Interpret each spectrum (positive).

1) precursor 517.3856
517.3833 44 precursor
515.4481 20
515.3743 11
515.2702 7
237.1087 6 C11H18NaO4+
235.1280 10 C12H20NaO3+
234.1178 8
233.1149 100
123.0439 5 C7H7O2+
Best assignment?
Ion C30H54NaO5+, likely [M+Na]+ of C30H54O5; structure open. A better scan would help confirm this. It comes off at 10.3 min.

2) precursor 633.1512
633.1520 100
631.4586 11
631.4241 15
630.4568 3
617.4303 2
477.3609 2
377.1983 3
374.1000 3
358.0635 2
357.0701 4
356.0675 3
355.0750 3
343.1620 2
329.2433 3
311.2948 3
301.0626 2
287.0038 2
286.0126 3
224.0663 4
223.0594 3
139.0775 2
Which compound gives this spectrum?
Reads as siloxane background ion. A better scan would help confirm this. It comes off at 9.6 min.

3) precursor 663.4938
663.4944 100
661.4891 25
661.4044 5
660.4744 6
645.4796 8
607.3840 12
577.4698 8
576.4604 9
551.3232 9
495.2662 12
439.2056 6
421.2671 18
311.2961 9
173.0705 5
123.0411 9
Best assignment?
The ion is C36H68N2NaO7+. A better scan would help confirm this. It comes off at 10.7 min.

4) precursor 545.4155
545.4173 100 precursor
543.4560 9
543.4052 10
543.3391 7
529.4744 7
298.3581 7
262.1523 18
261.1468 91
209.0766 12 C9H14NaO4+
184.8879 8
123.0400 11 C5H8NaO2+
107.0844 6
Which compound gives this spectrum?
Ion C32H58NaO5+, likely [M+Na]+ of C32H58O5; structure open. A better scan would help confirm this. It comes off at 10.4 min.

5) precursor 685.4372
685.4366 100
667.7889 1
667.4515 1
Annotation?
The ion is C42H63NaO4P+. This ion alone may not settle the call. It comes off at 11.9 min.

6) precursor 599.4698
597.4647 2
413.3665 3
412.3662 34
411.3629 100 C29H47O+ loss of C9H16O4
318.1748 8
317.1732 31 C19H25O4+
295.1512 2
223.0972 2
123.0400 2
107.0865 3
81.0702 3
Best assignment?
Ion C38H63O5+, likely [M+H]+ of C38H62O5; structure open. It comes off at 10.7 min.
Possible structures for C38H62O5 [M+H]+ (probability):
CCC(CCC(C)C1CCC2C3C(=O)C=C4CC(OC(=O)CCCCCCCC(=O)O)CCC4(C)C3CCC12C)C(C)C (in silico), p=15%
none of these, p=85%

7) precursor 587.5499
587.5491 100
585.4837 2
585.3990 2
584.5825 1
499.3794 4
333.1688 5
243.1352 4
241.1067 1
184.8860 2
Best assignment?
The ion is C36H72N2NaO2+. This ion alone may not settle the call. It comes off at 9.7 min.

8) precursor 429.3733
429.3727 100 precursor
412.3648 6
411.3610 21 C29H47O+ loss of H2O
393.3492 8 C29H45+ loss of 2 H2O
253.1942 5
229.1550 7
211.1490 4 C16H19+
203.1433 4 C14H19O+
199.1481 5 C15H19+
177.1256 4 C12H17O+
175.1118 13 C12H15O+
171.1175 4 C13H15+
159.1163 8 C12H15+
157.1016 8 C12H13+
135.1161 5 C10H15+
133.1021 4 C10H13+
123.1162 5 C9H15+
121.1034 5
109.1014 6 C8H13+
107.0863 10 C8H11+
95.0846 7 C7H11+
81.0700 10 C6H9+
Annotation?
Ion C29H49O2+, likely [M+H]+ of C29H48O2; structure open. Class: Steroids and steroid derivatives. It comes off at 10.0 min.
Possible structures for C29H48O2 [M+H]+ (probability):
CCC(CCC(C)C1CCC2C3C(=O)C=C4CC(O)CCC4(C)C3CCC12C)C(C)C, p=18%
CCC(CCC(C)C1CCC2C3C(C=O)=C4CC(O)CCC4(C)C3CCC12C)C(C)C, p=6%
none of these, p=76%

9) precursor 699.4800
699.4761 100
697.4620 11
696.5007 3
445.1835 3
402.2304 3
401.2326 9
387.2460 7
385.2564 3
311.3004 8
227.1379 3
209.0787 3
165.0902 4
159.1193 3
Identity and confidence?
Ion formula probably C40H68NaO8+. A better scan would help confirm this. It comes off at 9.5 min.

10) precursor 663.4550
663.4517 21 precursor
661.5044 6
612.9189 6
608.3936 24
607.3910 47 C38H56O4P+ loss of C4H8
552.3354 35
551.3299 65 C34H48O4P+ loss of C8H16
496.3373 6
496.2693 31
495.2646 100 C30H40O4P+ loss of C12H24
467.3131 9
447.2915 7
440.2041 11
439.2054 48 C26H32O4P+
409.7607 6
409.2684 13
389.2539 6
383.1376 11 C22H24O4P+
380.2507 8
311.2981 9
216.9220 7
132.9872 7
Annotation?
Ion formula probably C42H64O4P+. A better scan would help confirm this. It comes off at 12.0 min.
Possible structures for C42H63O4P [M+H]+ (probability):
Tris(2,4-di-tert-butylphenyl)phosphate, CC(C)(C)c1ccc(OP(=O)(Oc2ccc(C(C)(C)C)cc2C(C)(C)C)Oc2ccc(C(C)(C)C)cc2C(C)(C)C)c(C(C)(C)C)c1, p=25%
tris(3,5-ditert-butylphenyl) phosphate, CC(C)(C)c1cc(OP(=O)(Oc2cc(C(C)(C)C)cc(C(C)(C)C)c2)Oc2cc(C(C)(C)C)cc(C(C)(C)C)c2)cc(C(C)(C)C)c1, p=6%
tris(3,4-ditert-butylphenyl) phosphate, CC(C)(C)c1ccc(OP(=O)(Oc2ccc(C(C)(C)C)c(C(C)(C)C)c2)Oc2ccc(C(C)(C)C)c(C(C)(C)C)c2)cc1C(C)(C)C, p=4%
tris(2,5-ditert-butylphenyl) phosphate, CC(C)(C)c1ccc(C(C)(C)C)c(OP(=O)(Oc2cc(C(C)(C)C)ccc2C(C)(C)C)Oc2cc(C(C)(C)C)ccc2C(C)(C)C)c1, p=3%
none of these, p=62%

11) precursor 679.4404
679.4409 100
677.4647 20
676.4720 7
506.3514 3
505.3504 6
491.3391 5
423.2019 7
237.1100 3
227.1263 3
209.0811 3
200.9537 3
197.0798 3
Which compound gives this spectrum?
Ion formula probably C36H64NaO10+. A better scan would help confirm this. It comes off at 9.5 min.

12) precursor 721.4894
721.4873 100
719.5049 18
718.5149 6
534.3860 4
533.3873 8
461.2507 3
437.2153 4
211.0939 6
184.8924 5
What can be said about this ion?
Ion formula probably C39H70NaO10+. A better scan would help confirm this. It comes off at 10.0 min.

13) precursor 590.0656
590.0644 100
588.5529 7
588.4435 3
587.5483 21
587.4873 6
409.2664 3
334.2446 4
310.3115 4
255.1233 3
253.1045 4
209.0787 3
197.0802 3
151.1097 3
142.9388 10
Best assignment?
Reads as inorganic or metal-containing ion. A better scan would help confirm this. It comes off at 10.8 min.

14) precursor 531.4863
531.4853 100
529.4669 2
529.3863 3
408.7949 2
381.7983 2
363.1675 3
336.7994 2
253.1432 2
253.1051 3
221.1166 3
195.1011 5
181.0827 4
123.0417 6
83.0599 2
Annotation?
The ion is C32H64N2NaO2+. This ion alone may not settle the call. It comes off at 11.2 min.

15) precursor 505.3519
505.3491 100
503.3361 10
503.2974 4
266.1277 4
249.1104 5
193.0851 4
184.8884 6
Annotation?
Ion formula probably C30H49O6+. A better scan would help confirm this. It comes off at 9.4 min.

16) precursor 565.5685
565.5632 6 precursor
563.3917 10
563.3118 3
507.3392 2
328.3356 4
327.3352 22 C20H43N2O+
312.3178 4
311.3163 25
310.3119 100 C20H40NO+
309.3267 12 C20H41N2+
300.3073 7
299.3057 21 C18H39N2O+
283.2820 21
282.2811 90 C18H36NO+
281.2948 16 C18H37N2+
267.2652 5 C18H35O+
237.1134 2
184.8887 3
165.0518 3
Identity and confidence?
[M+H]+ of C36H72N2O2; probably N-[2-(hexadecanoylamino)ethyl]octadecanamide, CCCCCCCCCCCCCCCCCC(=O)NCCNC(=O)CCCCCCCCCCCCCCC or a near isomer. Class: Fatty Acyls. It comes off at 9.7 min.
Possible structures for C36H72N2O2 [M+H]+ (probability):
N-[2-(hexadecanoylamino)ethyl]octadecanamide, CCCCCCCCCCCCCCCCCC(=O)NCCNC(=O)CCCCCCCCCCCCCCC, p=73%
none of these, p=27%

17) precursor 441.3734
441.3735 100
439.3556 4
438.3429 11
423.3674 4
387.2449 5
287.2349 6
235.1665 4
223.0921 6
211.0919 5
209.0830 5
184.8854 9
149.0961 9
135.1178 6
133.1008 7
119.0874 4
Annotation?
Ion formula probably C30H49O2+. It comes off at 9.5 min.

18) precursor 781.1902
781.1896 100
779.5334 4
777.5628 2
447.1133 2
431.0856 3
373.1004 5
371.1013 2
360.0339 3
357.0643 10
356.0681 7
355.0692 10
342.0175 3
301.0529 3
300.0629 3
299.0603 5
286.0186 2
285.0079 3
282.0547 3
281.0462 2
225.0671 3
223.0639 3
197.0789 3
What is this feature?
Reads as siloxane background ion. A better scan would help confirm this. It comes off at 10.6 min.

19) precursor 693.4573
693.4575 100 precursor
691.4457 30
690.4652 8
507.3517 1 C26H51O9+ loss of C11H15NaO
506.3544 4
505.3524 16
483.3678 2
438.2144 2
437.2173 9 C21H34NaO8+
435.2035 2 C21H32NaO8+
391.2509 2 C23H35O5+
389.2529 2
347.2202 2
329.2437 2 C20H34NaO2+
267.1196 2
227.1286 4 C12H19O4+
211.0940 8 C9H16NaO4+
209.0797 3
193.0828 2 C9H14NaO3+
175.1478 2
125.0959 3 C8H13O+
123.0434 2
Identity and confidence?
The ion is C37H66NaO10+. It comes off at 9.6 min.

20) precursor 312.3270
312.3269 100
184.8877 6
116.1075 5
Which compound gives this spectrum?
The ion is C20H42NO+. A better scan would help confirm this. It comes off at 9.5 min.

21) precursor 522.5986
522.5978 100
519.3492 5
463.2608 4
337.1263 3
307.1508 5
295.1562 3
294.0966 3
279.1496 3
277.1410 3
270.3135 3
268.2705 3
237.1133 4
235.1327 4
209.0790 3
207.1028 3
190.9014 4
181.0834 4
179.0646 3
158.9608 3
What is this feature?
Ion formula probably C36H76N+. A better scan would help confirm this. It comes off at 11.6 min.

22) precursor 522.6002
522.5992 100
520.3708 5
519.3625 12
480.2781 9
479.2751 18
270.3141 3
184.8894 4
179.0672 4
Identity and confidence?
The ion is C36H76N+. A better scan would help confirm this. It comes off at 9.4 min.

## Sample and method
Sample origin: Homo sapiens
Acquired on: maXis
Preparation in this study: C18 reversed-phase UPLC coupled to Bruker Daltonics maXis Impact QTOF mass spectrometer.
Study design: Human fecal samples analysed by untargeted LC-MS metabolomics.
Material: feces
Method: C18 reversed-phase UPLC, Bruker maXis Impact QTOF
Dataset: ONR - Human- QTOF
Accession: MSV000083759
